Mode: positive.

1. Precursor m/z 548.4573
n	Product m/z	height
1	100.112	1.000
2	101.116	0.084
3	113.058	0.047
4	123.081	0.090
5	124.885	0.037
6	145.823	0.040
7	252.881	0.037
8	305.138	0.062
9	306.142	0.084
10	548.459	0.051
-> Small ions: 123.081 C8H11O+, 100.112 C6H14N+. Ranked ion formulas (unconfirmed): C36H58N3O+, score 0.15. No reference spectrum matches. tR 85.0 min.

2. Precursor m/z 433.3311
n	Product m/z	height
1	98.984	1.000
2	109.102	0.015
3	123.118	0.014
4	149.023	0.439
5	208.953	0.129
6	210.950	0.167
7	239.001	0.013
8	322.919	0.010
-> Ion formula probably C27H45O4+. Another ion of the same compound would help confirm this. Much of the strong signal is not assigned to this ion. tR 85.7 min.

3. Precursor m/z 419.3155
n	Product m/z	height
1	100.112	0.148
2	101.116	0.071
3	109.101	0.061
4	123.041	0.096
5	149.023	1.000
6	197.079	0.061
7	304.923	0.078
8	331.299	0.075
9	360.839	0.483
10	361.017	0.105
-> [M+H]+ of C26H42O4; a weak lead is Diisononyl phthalate, CC(C)CCCCCCOC(=O)c1ccccc1C(=O)OCCCCCCC(C)C or something close to it. tR 83.7 min.
Candidates for C26H42O4 [M+H]+, with the chance of each: Diisononyl phthalate, CC(C)CCCCCCOC(=O)c1ccccc1C(=O)OCCCCCCC(C)C, p=0.50; none of these, p=0.50
Annotated peaks: 109.101 C8H13+; 149.023 C8H5O3+; 331.299 C23H39O+ (C3H4O3 lost)

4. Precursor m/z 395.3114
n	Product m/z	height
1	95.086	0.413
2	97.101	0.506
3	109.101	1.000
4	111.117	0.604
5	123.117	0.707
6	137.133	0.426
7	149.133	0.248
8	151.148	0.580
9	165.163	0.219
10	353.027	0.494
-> Small ions: 165.163 C12H21+, 151.148 C11H19+, 149.133 C11H17+, 137.133 C10H17+, 123.117 C9H15+, 111.117 C8H15+, 109.101 C8H13+, 97.101 C7H13+, 95.086 C7H11+. No formula scored well. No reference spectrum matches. tR 85.5 min.

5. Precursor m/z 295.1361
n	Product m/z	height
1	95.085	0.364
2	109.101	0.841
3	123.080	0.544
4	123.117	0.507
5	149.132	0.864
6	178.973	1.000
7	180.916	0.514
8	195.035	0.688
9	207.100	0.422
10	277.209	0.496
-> Small ions: 149.132 C11H17+, 123.117 C9H15+, 123.080 C8H11O+, 109.101 C8H13+, 95.085 C7H11+. No formula scored well. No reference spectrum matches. tR 84.6 min.

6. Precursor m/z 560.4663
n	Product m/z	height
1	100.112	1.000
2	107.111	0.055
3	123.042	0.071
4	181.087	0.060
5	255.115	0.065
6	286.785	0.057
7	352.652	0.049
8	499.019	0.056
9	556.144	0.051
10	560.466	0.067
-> Ion formula probably C35H62NO4+. This scan alone may not settle the call. tR 85.4 min.
Annotated peaks: 100.112 C6H14N+; 181.087 C10H13O3+; 560.466 C35H62NO4+ precursor

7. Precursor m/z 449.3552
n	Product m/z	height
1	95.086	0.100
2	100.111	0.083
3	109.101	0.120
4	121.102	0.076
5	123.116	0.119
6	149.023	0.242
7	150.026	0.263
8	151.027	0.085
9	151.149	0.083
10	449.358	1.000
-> Small ions: 151.149 C11H19+, 123.116 C9H15+, 121.102 C9H13+, 109.101 C8H13+, 95.086 C7H11+. No formula scored well. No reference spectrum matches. tR 85.2 min.

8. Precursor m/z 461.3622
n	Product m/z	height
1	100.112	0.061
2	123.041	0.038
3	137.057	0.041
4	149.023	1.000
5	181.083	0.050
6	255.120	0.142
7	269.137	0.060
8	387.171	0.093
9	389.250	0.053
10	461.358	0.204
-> Likely formula C29H48O4 ([M+H]+, ion C29H49O4+). Likely class: Benzene and substituted derivatives. This scan alone may not settle the call. tR 86.2 min.
Candidates for C29H48O4 [M+H]+, with the chance of each: 1-O-decyl 2-O-undecyl benzene-1,2-dicarboxylate, CCCCCCCCCCCOC(=O)c1ccccc1C(=O)OCCCCCCCCCC, p=0.15; 2-henicosoxycarbonylbenzoic acid, CCCCCCCCCCCCCCCCCCCCCOC(=O)c1ccccc1C(=O)O, p=0.05; none of these, p=0.80
Annotated peaks: 149.023 C8H5O3+; 461.358 C29H49O4+ precursor

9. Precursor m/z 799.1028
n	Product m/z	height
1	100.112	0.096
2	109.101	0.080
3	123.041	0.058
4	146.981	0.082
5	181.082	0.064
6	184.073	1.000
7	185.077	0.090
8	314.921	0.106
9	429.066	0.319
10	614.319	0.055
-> Small ions: 109.101 C8H13+, 100.112 C6H14N+. No formula scored well. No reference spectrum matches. tR 83.5 min.

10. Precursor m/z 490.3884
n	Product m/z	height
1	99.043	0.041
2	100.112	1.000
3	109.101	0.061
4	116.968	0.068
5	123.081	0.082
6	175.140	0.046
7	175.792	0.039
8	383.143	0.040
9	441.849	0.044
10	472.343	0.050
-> Ion formula C30H52NO4+; adduct and structure open. This scan alone may not settle the call. tR 84.3 min.
Annotated peaks: 99.043 C5H7O2+; 100.112 C6H14N+; 109.101 C8H13+; 123.081 C8H11O+

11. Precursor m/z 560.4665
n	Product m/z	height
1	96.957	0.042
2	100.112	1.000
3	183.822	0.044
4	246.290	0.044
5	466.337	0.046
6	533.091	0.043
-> Ion formula probably C35H62NO4+. tR 83.3 min.
Annotated peaks: 100.112 C6H14N+

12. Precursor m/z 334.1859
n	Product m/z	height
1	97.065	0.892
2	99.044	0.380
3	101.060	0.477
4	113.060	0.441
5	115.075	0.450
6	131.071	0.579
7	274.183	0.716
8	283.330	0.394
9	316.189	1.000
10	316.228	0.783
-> Ion formula probably C15H28NO7+. The call may need more than this one scan. tR 85.5 min.

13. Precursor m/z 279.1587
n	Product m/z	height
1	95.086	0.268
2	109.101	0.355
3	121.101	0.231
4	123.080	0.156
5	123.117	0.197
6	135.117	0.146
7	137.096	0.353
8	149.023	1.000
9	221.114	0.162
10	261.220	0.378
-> Likely formula C16H22O4 ([M+H]+, ion C16H23O4+). tR 83.9 min.
Candidates for C16H22O4 [M+H]+, with the chance of each: Dibutyl phthalate, CCCCOC(=O)c1ccccc1C(=O)OCCCC, p=0.13; none of these, p=0.87
Annotated peaks: 95.086 C7H11+ (C9H12O4 lost); 109.101 C8H13+ (C8H10O4 lost); 121.101 C9H13+ (C7H10O4 lost); 123.080 C8H11O+ (C8H12O3 lost); 123.117 C9H15+ (C7H8O4 lost); 135.117 C10H15+ (C6H8O4 lost); 137.096 C9H13O+ (C7H10O3 lost); 149.023 C8H5O3+ (C8H18O lost)

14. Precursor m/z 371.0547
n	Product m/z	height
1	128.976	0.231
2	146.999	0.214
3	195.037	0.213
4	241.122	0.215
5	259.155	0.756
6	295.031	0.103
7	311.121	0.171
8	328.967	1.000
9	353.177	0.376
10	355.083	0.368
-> Reads as metal adduct ion. This scan alone may not settle the call. tR 85.3 min.

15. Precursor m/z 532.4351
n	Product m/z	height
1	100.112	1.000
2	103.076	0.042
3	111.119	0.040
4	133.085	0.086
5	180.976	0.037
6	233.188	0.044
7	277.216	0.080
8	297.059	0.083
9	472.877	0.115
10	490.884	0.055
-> Small ions: 100.112 C6H14N+. Ranked ion formulas (unconfirmed): C33H58NO4+, score 0.50. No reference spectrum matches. tR 84.2 min.

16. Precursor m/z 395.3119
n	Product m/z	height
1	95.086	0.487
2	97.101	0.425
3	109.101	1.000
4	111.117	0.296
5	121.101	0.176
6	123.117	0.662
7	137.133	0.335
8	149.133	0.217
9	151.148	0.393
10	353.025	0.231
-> Small ions: 151.148 C11H19+, 149.133 C11H17+, 137.133 C10H17+, 123.117 C9H15+, 121.101 C9H13+, 111.117 C8H15+, 109.101 C8H13+, 97.101 C7H13+, 95.086 C7H11+. No formula scored well. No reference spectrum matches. tR 84.5 min.

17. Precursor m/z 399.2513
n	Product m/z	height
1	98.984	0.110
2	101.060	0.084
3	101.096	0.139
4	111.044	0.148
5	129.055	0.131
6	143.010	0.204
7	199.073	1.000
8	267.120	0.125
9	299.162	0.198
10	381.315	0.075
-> Likely Tri(butoxyethyl)phosphate, CCCCOCCOP(=O)(OCCOCCCC)OCCOCCCC or a close isomer (C18H39O7P, [M+H]+). Likely class: Organic phosphoric acids and derivatives. tR 83.8 min.
Candidates for C18H39O7P [M+H]+, with the chance of each: Tri(butoxyethyl)phosphate, CCCCOCCOP(=O)(OCCOCCCC)OCCOCCCC, p=0.44; none of these, p=0.56
Annotated peaks: 98.984 H4O4P+; 101.060 C5H9O2+; 101.096 C6H13O+; 111.044 C6H7O2+; 129.055 C6H9O3+; 143.010 C2H8O5P+; 199.073 C6H16O5P+; 299.162 C12H28O6P+ (C6H12O lost)

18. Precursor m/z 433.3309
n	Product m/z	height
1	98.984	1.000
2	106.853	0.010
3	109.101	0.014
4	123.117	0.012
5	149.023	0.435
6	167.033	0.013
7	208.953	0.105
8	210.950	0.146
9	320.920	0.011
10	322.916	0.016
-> Ion formula probably C27H45O4+. Much of the strong signal is not assigned to this ion. tR 83.6 min.

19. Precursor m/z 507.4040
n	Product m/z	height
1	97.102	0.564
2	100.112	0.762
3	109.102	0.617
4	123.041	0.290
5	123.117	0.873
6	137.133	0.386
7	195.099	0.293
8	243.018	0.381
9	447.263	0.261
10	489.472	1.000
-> Ion formula probably C31H55O5+. tR 84.5 min.

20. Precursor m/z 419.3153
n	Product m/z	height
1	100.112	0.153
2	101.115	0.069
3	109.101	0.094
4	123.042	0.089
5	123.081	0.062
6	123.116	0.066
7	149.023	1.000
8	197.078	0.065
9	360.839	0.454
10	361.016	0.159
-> [M+H]+ of C26H42O4; a weak lead is Diisononyl phthalate, CC(C)CCCCCCOC(=O)c1ccccc1C(=O)OCCCCCCC(C)C or something close to it. tR 84.7 min.
Candidates for C26H42O4 [M+H]+, with the chance of each: Diisononyl phthalate, CC(C)CCCCCCOC(=O)c1ccccc1C(=O)OCCCCCCC(C)C, p=0.50; none of these, p=0.50
Annotated peaks: 109.101 C8H13+; 123.081 C8H11O+; 123.116 C9H15+; 149.023 C8H5O3+

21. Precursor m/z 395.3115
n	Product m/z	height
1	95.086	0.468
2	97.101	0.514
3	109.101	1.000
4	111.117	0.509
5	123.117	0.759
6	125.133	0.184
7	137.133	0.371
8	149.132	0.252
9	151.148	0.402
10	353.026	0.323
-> Small ions: 151.148 C11H19+, 149.132 C11H17+, 137.133 C10H17+, 125.133 C9H17+, 123.117 C9H15+, 111.117 C8H15+, 109.101 C8H13+, 97.101 C7H13+, 95.086 C7H11+. No formula scored well. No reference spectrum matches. tR 83.5 min.

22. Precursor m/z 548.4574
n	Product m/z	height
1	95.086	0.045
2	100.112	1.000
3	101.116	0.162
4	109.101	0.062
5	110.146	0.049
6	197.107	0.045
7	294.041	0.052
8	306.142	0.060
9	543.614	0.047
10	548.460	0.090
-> Small ions: 109.101 C8H13+, 100.112 C6H14N+. Ranked ion formulas (unconfirmed): C36H58N3O+, score 0.16. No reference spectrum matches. tR 86.1 min.

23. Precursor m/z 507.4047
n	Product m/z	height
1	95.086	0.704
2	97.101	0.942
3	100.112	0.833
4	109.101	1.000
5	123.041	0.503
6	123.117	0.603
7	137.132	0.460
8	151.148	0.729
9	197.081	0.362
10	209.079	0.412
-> Ion formula probably C31H55O5+. This scan alone may not settle the call. tR 85.6 min.
Annotated peaks: 95.086 C7H11+; 97.101 C7H13+; 109.101 C8H13+; 123.117 C9H15+; 137.132 C10H17+; 151.148 C11H19+; 197.081 C10H13O4+

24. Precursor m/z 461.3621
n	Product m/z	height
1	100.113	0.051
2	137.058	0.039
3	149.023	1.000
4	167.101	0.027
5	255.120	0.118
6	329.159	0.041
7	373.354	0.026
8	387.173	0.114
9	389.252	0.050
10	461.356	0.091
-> Small ions: 100.113 C6H14N+. Ranked ion formulas (unconfirmed): C29H49O4+, score 0.09. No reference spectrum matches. tR 84.1 min.

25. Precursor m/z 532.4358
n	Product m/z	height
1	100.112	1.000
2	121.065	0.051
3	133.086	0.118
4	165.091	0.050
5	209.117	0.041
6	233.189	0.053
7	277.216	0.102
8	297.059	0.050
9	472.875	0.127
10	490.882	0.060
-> Ion formula probably C33H58NO4+. This scan alone may not settle the call. tR 85.2 min.
Annotated peaks: 100.112 C6H14N+; 121.065 C8H9O+; 165.091 C10H13O2+; 209.117 C12H17O3+; 233.189 C16H25O+; 277.216 C18H29O2+

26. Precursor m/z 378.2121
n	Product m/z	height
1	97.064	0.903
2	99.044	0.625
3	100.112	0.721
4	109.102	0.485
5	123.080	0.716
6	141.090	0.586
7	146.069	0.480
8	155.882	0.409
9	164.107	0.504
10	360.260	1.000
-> Ion formula probably C17H32NO8+. The call may need more than this one scan. tR 85.9 min.
Annotated peaks: 97.064 C6H9O+; 99.044 C5H7O2+; 109.102 C8H13+; 123.080 C8H11O+; 141.090 C8H13O2+; 164.107 C10H14NO+

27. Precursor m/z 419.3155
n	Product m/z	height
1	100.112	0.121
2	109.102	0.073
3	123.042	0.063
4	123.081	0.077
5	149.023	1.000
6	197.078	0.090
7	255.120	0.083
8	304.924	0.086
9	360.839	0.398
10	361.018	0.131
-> [M+H]+ of C26H42O4; a weak lead is Diisononyl phthalate, CC(C)CCCCCCOC(=O)c1ccccc1C(=O)OCCCCCCC(C)C or something close to it. tR 85.8 min.
Candidates for C26H42O4 [M+H]+, with the chance of each: Diisononyl phthalate, CC(C)CCCCCCOC(=O)c1ccccc1C(=O)OCCCCCCC(C)C, p=0.50; none of these, p=0.50
Annotated peaks: 109.102 C8H13+; 123.081 C8H11O+; 149.023 C8H5O3+

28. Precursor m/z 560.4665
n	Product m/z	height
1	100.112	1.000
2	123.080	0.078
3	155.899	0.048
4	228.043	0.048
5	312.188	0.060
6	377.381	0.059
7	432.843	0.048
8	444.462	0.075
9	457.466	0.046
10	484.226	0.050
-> Ion formula probably C35H62NO4+. tR 84.4 min.
Annotated peaks: 100.112 C6H14N+; 123.080 C8H11O+

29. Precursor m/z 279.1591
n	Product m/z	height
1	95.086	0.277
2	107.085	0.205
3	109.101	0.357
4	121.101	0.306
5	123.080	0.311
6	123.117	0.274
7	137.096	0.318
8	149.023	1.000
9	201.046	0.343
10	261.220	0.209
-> Likely formula C16H22O4 ([M+H]+, ion C16H23O4+). tR 85.9 min.
Candidates for C16H22O4 [M+H]+, with the chance of each: Dibutyl phthalate, CCCCOC(=O)c1ccccc1C(=O)OCCCC, p=0.30; Diisobutyl phthalate, CC(C)COC(=O)c1ccccc1C(=O)OCC(C)C, p=0.09; MEHP, CCCCC(CC)COC(=O)c1ccccc1C(=O)O, p=0.04; Octyl hydrogen phthalate, CCCCCCCCOC(=O)c1ccccc1C(=O)O, p=0.03; none of these, p=0.54
Annotated peaks: 95.086 C7H11+ (C9H12O4 lost); 107.085 C8H11+ (C8H12O4 lost); 109.101 C8H13+ (C8H10O4 lost); 121.101 C9H13+ (C7H10O4 lost); 123.080 C8H11O+ (C8H12O3 lost); 123.117 C9H15+ (C7H8O4 lost); 137.096 C9H13O+ (C7H10O3 lost); 149.023 C8H5O3+ (C8H18O lost)

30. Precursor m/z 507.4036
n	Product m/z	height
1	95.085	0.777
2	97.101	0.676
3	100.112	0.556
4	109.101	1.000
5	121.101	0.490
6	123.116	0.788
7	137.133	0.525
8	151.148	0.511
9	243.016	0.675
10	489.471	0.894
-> Small ions: 151.148 C11H19+, 137.133 C10H17+, 123.116 C9H15+, 121.101 C9H13+, 109.101 C8H13+, 100.112 C6H14N+, 97.101 C7H13+, 95.085 C7H11+. No formula scored well. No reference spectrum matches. tR 83.5 min.

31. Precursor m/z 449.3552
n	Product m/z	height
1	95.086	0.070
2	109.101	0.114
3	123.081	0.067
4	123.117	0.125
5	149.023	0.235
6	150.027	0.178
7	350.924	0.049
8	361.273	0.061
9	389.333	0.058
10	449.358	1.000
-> Small ions: 123.117 C9H15+, 123.081 C8H11O+, 109.101 C8H13+, 95.086 C7H11+. No formula scored well. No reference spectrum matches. tR 84.1 min.

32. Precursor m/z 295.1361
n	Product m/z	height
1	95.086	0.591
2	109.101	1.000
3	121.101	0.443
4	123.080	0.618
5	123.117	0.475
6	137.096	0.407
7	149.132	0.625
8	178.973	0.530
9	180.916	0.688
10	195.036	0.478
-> Small ions: 149.132 C11H17+, 137.096 C9H13O+, 123.117 C9H15+, 123.080 C8H11O+, 121.101 C9H13+, 109.101 C8H13+, 95.086 C7H11+. No formula scored well. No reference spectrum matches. tR 83.6 min.

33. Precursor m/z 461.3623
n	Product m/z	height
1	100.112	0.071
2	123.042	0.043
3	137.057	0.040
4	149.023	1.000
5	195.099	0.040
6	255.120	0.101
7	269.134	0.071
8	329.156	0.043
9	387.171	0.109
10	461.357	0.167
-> Likely formula C29H48O4 ([M+H]+, ion C29H49O4+). This scan alone may not settle the call. tR 85.1 min.
Candidates for C29H48O4 [M+H]+, with the chance of each: 1-O-decyl 2-O-undecyl benzene-1,2-dicarboxylate, CCCCCCCCCCCOC(=O)c1ccccc1C(=O)OCCCCCCCCCC, p=0.13; 2-henicosoxycarbonylbenzoic acid, CCCCCCCCCCCCCCCCCCCCCOC(=O)c1ccccc1C(=O)O, p=0.08; none of these, p=0.79
Annotated peaks: 149.023 C8H5O3+

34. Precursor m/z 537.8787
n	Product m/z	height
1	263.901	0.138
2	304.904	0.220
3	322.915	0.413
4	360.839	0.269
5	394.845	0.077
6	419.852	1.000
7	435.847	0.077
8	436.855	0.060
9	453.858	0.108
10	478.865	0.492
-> Reads as inorganic or metal-containing ion. tR 86.1 min.

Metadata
Species: Mus musculus
Instrument: LTQ Orbitrap Velos Pro
Study design: Lipidomics of mouse lung after infection with wild-type or mutant H7N9 influenza virus, compared with mock inoculation. Lungs were collected at 1, 2, 4 and 7 days after infection with about 5 biological replicates per group.
Treatment: mock inoculation (PBS)
Time: 1 days
Method: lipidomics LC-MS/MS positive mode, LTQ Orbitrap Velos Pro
Material: lung
Dataset: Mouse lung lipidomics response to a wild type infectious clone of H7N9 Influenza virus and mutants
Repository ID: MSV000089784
